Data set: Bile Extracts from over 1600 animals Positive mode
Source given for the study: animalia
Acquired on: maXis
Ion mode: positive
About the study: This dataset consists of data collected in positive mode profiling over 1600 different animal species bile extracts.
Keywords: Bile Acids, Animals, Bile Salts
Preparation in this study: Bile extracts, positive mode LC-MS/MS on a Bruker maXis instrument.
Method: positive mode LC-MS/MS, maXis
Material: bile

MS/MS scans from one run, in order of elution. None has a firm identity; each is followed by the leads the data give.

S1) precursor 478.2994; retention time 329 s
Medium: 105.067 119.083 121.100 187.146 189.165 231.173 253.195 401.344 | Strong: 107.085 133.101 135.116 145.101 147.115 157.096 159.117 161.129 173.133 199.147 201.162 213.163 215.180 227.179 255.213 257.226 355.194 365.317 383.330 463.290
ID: Small ions: 173.133 C13H17+, 159.117 C12H15+, 145.101 C11H13+, 133.101 C10H13+, 107.085 C8H11+. No confident formula. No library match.

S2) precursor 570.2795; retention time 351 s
Weak: 98.984 [H4O4P+] 107.089 119.073 131.086 [C10H11+] 147.115 155.091 157.100 [C12H13+] 161.133 [C12H17+] 171.113 181.100 [C14H13+] 185.065 185.131 [C14H17+] 186.014 199.141 208.002 211.145 [C9H24O3P+] 227.183 311.236 386.267 560.248 | Medium: 104.102 106.052 117.071 145.097 159.118 [C12H15+] 173.016 385.277 | Strong: 184.073 [C5H15NO4P+]
ID: Tentatively the lipid LPS 22:6 (C28H44NO9P, [M+H]+).

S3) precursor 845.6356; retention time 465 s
Weak: 185.077 186.075 226.953 600.491 659.538 [C38H76O6P+] 661.550 724.493 783.507 785.521 787.587 | Medium: 146.983 [C4H4O4P+] 662.583 663.596 786.583 | Strong: 184.073 [C5H15NO4P+]
ID: Likely formula C46H86NO9P ([M+NH4]+, ion C46H90N2O9P+). Likely class: Glycerophospholipids.

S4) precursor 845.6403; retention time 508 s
Weak: 97.100 [C7H13+] 111.118 175.035 184.032 185.075 186.079 216.927 226.952 653.489 663.564 712.542 783.553 785.447 785.490 785.545 788.586 [C43H83NO9P+ (C3H7N lost)] 834.596 842.619 843.581 845.651 | Medium: 200.948 652.462 711.532 786.546 787.583 [C44H84O9P+ (C2H6N2 lost)] | Strong: 146.982 184.072 [C5H15NO4P+] 662.581
ID: Best ion formula, uncertain: C46H90N2O9P+.
